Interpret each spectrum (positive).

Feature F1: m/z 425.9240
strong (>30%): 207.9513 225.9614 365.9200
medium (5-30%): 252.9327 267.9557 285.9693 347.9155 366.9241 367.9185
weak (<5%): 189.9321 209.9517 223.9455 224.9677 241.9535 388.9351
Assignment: Reads as inorganic or metal-containing ion. Confidence 0.80. Elutes at 222 s.

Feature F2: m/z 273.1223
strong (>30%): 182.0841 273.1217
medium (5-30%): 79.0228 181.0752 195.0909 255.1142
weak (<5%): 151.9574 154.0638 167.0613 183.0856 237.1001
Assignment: Ion formula C15H17N2O3+; adduct and structure open. This scan alone may not settle the call. Elutes at 226 s.

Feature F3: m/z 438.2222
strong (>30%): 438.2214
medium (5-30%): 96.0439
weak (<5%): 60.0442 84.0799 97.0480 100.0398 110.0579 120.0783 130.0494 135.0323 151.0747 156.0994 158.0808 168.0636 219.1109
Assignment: Small ions: 158.0808 C7H12NO3+, 130.0494 C5H8NO3+, 96.0439 C5H6NO+, 84.0799 C5H10N+, 60.0442 C2H6NO+. Elutes at 233 s.

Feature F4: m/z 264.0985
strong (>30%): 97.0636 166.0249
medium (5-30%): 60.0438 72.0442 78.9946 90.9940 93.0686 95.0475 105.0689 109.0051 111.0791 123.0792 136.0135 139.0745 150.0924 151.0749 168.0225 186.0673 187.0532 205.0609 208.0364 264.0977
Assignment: Losses from the precursor: C2H8NO4P to 123.0792. Small ions: 105.0689 C8H9+, 93.0686 C7H9+, 72.0442 C3H6NO+, 60.0438 C2H6NO+. Elutes at 243 s.

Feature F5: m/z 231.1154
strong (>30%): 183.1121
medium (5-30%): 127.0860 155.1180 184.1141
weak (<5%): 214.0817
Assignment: Likely 3-(2-methylsulfanylethyl)-6-propan-2-ylpiperazine-2,5-dione, CSCCC1NC(=O)C(C(C)C)NC1=O or a close isomer (C10H18N2O2S, [M+H]+). Likely class: Carboximidic acids and derivatives. Confidence 0.72. Elutes at 261 s.
Peak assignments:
- 183.1121 C9H15N2O2+
- 155.1180 C8H15N2O+
- 127.0860 C6H11N2O+
Ranked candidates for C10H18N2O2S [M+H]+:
- 3-(2-methylsulfanylethyl)-6-propan-2-ylpiperazine-2,5-dione, CSCCC1NC(=O)C(C(C)C)NC1=O 72%
- other 28%

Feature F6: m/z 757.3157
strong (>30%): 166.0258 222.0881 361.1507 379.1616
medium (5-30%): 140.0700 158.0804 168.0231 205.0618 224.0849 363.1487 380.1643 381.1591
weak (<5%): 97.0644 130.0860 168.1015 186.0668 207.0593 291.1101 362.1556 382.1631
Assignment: The ion at 379.1616 would be the monomer if this is a proton-bound dimer. Small ions: 158.0804 C7H12NO3+, 140.0700 C7H10NO2+. Elutes at 298 s.

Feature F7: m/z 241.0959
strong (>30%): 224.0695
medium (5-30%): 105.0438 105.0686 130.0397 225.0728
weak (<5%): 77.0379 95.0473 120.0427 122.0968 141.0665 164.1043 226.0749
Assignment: Ion C14H13N2O2+, likely [M+H]+ of C14H12N2O2; structure open. Confidence 0.71. Elutes at 315 s.
Peak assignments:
- 224.0695 C14H10NO2+
- 105.0686 C8H9+
- 105.0438 C6H5N2+
Ranked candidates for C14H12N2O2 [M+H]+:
- OC1=NC(c2ccc(O)cc2)Nc2ccccc21 10%
- other 90%

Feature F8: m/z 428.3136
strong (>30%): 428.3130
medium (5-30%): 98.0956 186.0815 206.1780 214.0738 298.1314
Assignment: Ion formula probably C27H42NO3+. Elutes at 318 s.

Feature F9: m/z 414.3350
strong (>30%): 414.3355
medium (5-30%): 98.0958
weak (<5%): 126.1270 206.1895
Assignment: Ion C27H44NO2+, likely [M+H]+ of C27H43NO2; structure open. Likely class: Steroids and steroid derivatives. Confidence 0.79. Elutes at 329 s.
Peak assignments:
- 414.3355 C27H44NO2+ (precursor)
- 206.1895 C14H24N+
- 126.1270 C8H16N+
- 98.0958 C6H12N+
Ranked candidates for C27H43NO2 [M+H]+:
- Veralkamine, CC1CCC(C(C)C2(C)C3=CCC4C(CC=C5CC(O)CCC54C)C3CC2O)NC1 42%
- Petiline, CC1CCC(C(C)C2CCC3C4CC(=O)C5CC(O)CCC5(C)C4CCC23C)=NC1 16%
- Ziebeimine, CC1CCC2C(C)C3=C(CN2C1)C1CC2C(CC(O)C4CC(O)CCC42C)C1CC3 11%
- other 31%

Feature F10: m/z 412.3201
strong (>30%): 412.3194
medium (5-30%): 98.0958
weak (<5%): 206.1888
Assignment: Ion formula C27H42NO2+; adduct and structure open. Confidence 1.00. Elutes at 334 s.
Peak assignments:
- 412.3194 C27H42NO2+ (precursor)
- 206.1888 C14H24N+
- 98.0958 C6H12N+

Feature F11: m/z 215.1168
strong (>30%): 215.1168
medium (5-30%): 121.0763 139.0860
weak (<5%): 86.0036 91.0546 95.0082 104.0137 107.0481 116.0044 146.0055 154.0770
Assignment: Ion C13H15N2O+, likely [M+H]+ of C13H14N2O; structure open. This scan alone may not settle the call. Confidence 0.92. Elutes at 335 s.
Peak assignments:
- 215.1168 C13H15N2O+ (precursor)
- 154.0770 C12H10+•
- 139.0860 C7H11N2O+
- 121.0763 C7H9N2+
- 107.0481 C7H7O+
- 91.0546 C7H7+
Ranked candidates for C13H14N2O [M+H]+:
- 4-[(5,6-dimethylpyrazin-2-yl)methyl]phenol, Cc1ncc(Cc2ccc(O)cc2)nc1C 7%
- Cc1cnc(C)c(Cc2ccc(O)cc2)n1 (in silico) 3%
- other 90%

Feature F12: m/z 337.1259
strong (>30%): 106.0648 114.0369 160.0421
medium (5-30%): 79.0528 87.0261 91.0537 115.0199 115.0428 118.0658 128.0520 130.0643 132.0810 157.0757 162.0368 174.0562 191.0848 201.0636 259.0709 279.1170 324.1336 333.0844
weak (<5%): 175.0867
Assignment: Small ions: 157.0757 C10H9N2+, 130.0643 C9H8N+, 106.0648 C7H8N+, 91.0537 C7H7+. Elutes at 345 s.

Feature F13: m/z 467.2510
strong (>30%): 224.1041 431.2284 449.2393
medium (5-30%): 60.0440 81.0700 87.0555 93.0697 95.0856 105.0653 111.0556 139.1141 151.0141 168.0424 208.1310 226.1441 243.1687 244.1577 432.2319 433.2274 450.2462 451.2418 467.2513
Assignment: Losses from the precursor: H2O to 449.2393, 2 H2O to 431.2284. Small ions: 105.0653 C3H9N2O2+, 95.0856 C7H11+, 93.0697 C7H9+, 87.0555 C3H7N2O+, 81.0700 C6H9+, 60.0440 C2H6NO+. Elutes at 348 s.

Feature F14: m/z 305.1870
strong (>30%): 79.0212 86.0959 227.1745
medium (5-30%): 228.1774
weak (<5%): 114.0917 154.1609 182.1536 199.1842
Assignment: Small ions: 86.0959 C5H12N+. Candidate ion formulas, none certain: C14H29N2O3S+ 0.10. Elutes at 357 s.

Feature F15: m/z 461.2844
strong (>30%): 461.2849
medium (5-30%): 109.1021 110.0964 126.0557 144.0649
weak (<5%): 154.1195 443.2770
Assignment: Small ions: 144.0649 C6H10NO3+, 110.0964 C7H12N+. Elutes at 361 s.

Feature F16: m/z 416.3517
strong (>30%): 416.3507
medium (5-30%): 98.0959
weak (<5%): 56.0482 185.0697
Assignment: Ion formula probably C27H46NO2+. This scan alone may not settle the call. Confidence 0.58. Elutes at 363 s.
Peak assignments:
- 416.3507 C27H46NO2+ (precursor)
- 98.0959 C6H12N+
Ranked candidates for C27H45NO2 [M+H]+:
- Hupehenine, CC1CCC2C(C)C3CCC4C(CC5C4CC(O)C4CC(O)CCC45C)C3CN2C1 16%
- Teinemine, CC1CCC(C(C)C2C(O)CC3C4CC=C5CC(O)CCC5(C)C4CCC32C)NC1 8%
- CC1CCC2C(C)C3CCC4C(CC5C4CCC4(O)CC(O)CCC54C)C3CN2C1 3%
- other 73%

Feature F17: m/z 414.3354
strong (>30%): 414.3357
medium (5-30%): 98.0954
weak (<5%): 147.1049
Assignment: Ion C27H44NO2+, likely [M+H]+ of C27H43NO2; structure open. This scan alone may not settle the call. Confidence 0.76. Elutes at 364 s.
Peak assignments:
- 414.3357 C27H44NO2+ (precursor)
- 98.0954 C6H12N+
Ranked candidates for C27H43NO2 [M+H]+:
- Ziebeimine, CC1CCC2C(C)C3=C(CN2C1)C1CC2C(CC(O)C4CC(O)CCC42C)C1CC3 20%
- Rubijervine, CC1CCC2C(C)C3C(CC4C5CC=C6CC(O)CCC6(C)C5CC(O)C43C)N2C1 13%
- other 67%

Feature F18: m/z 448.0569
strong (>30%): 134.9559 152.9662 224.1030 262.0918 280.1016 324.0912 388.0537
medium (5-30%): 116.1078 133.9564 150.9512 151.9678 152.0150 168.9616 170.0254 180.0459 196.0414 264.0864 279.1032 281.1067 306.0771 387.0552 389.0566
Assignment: Reads as iron adduct ion (FeC12H26NO11S+). Confidence 0.56. Elutes at 372 s.

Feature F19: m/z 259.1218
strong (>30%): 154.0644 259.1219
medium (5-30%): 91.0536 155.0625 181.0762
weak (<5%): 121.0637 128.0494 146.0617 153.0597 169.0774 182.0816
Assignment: Losses from the precursor: C6H6 to 181.0762. Small ions: 128.0494 C9H6N+, 91.0536 C7H7+. Elutes at 380 s.

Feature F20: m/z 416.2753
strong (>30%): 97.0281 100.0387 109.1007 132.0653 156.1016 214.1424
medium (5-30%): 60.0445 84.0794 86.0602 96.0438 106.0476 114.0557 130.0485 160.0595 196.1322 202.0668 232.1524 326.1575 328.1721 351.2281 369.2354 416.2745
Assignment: Small ions: 156.1016 C8H14NO2+, 132.0653 C5H10NO3+, 130.0485 C5H8NO3+, 109.1007 C8H13+, 100.0387 C4H6NO2+, 97.0281 C5H5O2+, 96.0438 C5H6NO+, 86.0602 C4H8NO+, 60.0445 C2H6NO+. Elutes at 382 s.

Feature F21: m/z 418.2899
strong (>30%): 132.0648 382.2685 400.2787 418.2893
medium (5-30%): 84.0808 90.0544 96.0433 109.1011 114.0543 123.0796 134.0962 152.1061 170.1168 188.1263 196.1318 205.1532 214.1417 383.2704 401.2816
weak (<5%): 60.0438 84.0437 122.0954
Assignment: Ion formula probably C20H40N3O6+. Confidence 0.77. Elutes at 391 s.
Peak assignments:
- 418.2893 C20H40N3O6+ (precursor)
- 400.2787 C20H38N3O5+
- 382.2685 C20H36N3O4+
- 214.1417 C11H20NO3+
- 205.1532 C9H21N2O3+
- 196.1318 C11H18NO2+
- 188.1263 C9H18NO3+
- 170.1168 C9H16NO2+
- 152.1061 C9H14NO+
- 134.0962 C9H12N+
- 132.0648 C5H10NO3+
- 123.0796 C8H11O+
- 122.0954 C8H12N+
- 114.0543 C5H8NO2+
- 109.1011 C8H13+
- 96.0433 C5H6NO+
- 90.0544 C3H8NO2+
- 84.0808 C5H10N+
- 84.0437 C4H6NO+
- 60.0438 C2H6NO+

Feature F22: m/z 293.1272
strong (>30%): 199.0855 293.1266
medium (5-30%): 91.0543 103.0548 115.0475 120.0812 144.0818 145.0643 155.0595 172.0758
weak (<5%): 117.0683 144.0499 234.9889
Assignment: Ion C18H17N2O2+, likely [M+H]+ of C18H16N2O2; structure open. This scan alone may not settle the call. Confidence 0.91. Elutes at 396 s.
Peak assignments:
- 293.1266 C18H17N2O2+ (precursor)
- 199.0855 C12H11N2O+
- 172.0758 C11H10NO+
- 155.0595 C10H7N2+
- 145.0643 C10H9O+
- 120.0812 C8H10N+
- 117.0683 C9H9+
- 91.0543 C7H7+

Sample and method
Sample origin: Streptomyces sp. BRA-346
Acquired on: ESI-qQTOF Impact II
Extract: ethyl acetate crude extract
Dose: 100 ug/ml
Treatment: ampicillin
Medium: A1 medium
Project: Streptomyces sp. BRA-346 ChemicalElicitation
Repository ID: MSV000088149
